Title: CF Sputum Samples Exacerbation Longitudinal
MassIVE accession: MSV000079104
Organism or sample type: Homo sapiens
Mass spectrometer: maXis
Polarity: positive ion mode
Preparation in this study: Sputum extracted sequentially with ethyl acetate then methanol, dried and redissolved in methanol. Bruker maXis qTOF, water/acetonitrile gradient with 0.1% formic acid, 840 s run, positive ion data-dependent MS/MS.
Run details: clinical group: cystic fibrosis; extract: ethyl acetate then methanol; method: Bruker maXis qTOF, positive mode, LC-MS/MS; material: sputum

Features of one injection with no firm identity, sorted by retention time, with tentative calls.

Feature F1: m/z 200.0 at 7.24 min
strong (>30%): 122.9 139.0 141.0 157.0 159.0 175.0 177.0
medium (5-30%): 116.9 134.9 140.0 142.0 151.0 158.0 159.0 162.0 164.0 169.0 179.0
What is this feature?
Likely inorganic or metal-containing ion.

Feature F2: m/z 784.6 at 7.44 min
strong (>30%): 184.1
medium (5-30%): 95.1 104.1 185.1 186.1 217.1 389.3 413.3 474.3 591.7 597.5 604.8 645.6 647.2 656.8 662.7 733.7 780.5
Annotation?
Tentative composition C44H83NO8P+. This scan alone may not settle the call.

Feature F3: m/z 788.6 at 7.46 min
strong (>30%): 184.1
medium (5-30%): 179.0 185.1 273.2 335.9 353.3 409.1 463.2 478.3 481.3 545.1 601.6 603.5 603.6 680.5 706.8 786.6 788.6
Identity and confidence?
Ion C44H87NO8P+, likely [M+H]+ of C44H86NO8P; structure open. Likely class: Glycerophospholipids. This scan alone may not settle the call.

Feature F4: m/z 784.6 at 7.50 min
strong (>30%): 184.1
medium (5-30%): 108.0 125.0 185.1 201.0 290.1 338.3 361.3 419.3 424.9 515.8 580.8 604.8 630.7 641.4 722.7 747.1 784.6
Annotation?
Tentative composition C44H83NO8P+. This scan alone may not settle the call.

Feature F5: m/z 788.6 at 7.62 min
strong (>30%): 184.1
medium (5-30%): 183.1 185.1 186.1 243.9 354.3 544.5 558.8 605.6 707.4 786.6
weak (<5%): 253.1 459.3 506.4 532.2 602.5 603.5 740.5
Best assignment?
Probably PC 36:1, C44H86NO8P, as [M+H]+.

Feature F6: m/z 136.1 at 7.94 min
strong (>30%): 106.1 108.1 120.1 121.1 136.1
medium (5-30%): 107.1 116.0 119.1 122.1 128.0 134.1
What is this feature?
Composition C9H14N+; not identified further.

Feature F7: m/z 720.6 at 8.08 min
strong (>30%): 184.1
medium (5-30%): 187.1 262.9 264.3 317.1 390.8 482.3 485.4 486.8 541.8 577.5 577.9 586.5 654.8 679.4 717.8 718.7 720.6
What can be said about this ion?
Fragments: 577.5 C37H69O4+, 184.1 C5H15NO4P+. A weak lead: PC 31:0, C39H78NO8P, [M+H]+.

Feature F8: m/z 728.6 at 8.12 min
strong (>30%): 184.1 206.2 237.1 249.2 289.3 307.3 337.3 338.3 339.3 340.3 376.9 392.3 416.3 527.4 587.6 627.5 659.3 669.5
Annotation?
Tentative composition C41H79NO7P+. This scan alone may not settle the call.

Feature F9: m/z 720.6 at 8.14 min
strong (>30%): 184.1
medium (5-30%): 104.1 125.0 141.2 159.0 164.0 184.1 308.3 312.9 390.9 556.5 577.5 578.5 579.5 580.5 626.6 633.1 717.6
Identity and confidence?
Tentative composition C39H79NO8P+. This scan alone may not settle the call.

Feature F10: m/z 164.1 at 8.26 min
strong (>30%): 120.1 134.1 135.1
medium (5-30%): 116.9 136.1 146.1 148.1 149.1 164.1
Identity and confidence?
Tentative composition C11H18N+. This scan alone may not settle the call.

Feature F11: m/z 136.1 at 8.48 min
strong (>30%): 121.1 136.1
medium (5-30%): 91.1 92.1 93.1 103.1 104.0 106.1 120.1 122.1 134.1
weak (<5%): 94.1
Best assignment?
Composition C9H14N+; not identified further. Likely class: Pyridines and derivatives. This scan alone may not settle the call.

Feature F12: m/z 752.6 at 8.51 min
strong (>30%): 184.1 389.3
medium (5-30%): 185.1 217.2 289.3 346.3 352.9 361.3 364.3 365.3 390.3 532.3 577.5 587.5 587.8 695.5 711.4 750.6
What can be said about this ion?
Tentative composition C41H80NNaO7P+. Another ion of the same compound would help confirm this.

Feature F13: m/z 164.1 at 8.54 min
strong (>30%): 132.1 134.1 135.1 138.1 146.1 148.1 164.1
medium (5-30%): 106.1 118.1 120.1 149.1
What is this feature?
Composition C11H18N+; not identified further. This scan alone may not settle the call.

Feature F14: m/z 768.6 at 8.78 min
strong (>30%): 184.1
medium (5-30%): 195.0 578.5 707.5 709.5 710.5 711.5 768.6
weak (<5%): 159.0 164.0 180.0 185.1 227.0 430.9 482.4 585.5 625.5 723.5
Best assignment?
Tentative composition C44H83NO7P+. Likely class: Glycerophospholipids.

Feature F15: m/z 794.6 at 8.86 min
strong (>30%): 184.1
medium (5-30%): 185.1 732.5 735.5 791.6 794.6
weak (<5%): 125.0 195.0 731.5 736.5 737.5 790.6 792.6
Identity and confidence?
Probably PC O-38:5, C46H84NO7P, as [M+H]+.

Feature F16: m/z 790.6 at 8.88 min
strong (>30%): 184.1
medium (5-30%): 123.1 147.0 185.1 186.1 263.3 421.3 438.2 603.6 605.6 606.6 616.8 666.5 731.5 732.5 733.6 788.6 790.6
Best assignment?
Tentative composition C46H81NO7P+.

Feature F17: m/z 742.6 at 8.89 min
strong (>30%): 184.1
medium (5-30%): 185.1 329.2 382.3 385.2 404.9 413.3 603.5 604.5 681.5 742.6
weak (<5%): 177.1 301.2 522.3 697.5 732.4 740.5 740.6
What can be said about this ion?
A weak lead: PC O-34:3, C42H80NO7P, [M+H]+. This scan alone may not settle the call.

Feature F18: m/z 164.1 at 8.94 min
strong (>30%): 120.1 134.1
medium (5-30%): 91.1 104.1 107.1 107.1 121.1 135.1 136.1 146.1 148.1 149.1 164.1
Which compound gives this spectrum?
Ion C11H18N+, likely [M+H]+ of C11H17N; structure open. This scan alone may not settle the call.

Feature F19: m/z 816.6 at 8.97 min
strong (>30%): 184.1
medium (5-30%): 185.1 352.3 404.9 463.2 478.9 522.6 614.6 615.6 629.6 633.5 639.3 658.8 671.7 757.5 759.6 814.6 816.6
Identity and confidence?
Tentative composition C46H84NNaO7P+. Another ion of the same compound would help confirm this.

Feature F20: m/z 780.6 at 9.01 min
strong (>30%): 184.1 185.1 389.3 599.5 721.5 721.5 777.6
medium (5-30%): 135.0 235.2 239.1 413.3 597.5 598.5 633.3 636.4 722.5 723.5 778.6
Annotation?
Tentative composition C44H79NO8P+. This scan alone may not settle the call.

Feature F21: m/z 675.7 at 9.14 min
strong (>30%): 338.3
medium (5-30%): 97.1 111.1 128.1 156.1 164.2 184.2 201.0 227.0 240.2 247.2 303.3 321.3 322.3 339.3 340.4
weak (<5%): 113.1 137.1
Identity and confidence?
Probably FA 22:1 amide, C22H43NO, as [2M+H]+. Another ion of the same compound would help confirm this.

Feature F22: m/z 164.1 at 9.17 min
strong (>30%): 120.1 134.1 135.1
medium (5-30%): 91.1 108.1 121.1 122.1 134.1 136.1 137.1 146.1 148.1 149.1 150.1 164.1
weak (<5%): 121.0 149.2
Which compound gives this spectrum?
Composition C11H18N+; not identified further. This scan alone may not settle the call.

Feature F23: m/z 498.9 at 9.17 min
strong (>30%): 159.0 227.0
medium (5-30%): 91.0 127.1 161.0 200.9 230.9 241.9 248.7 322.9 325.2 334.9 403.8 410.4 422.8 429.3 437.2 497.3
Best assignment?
Likely inorganic or metal-containing ion.

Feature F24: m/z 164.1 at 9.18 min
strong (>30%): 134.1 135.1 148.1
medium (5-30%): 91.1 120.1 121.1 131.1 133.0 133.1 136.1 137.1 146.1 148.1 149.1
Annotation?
Ion C11H18N+, likely [M+H]+ of C11H17N; structure open. This scan alone may not settle the call.

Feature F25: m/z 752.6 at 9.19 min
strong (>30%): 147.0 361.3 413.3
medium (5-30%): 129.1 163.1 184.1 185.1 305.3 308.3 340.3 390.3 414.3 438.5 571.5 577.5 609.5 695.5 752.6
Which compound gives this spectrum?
Tentative composition C43H79NO7P+.
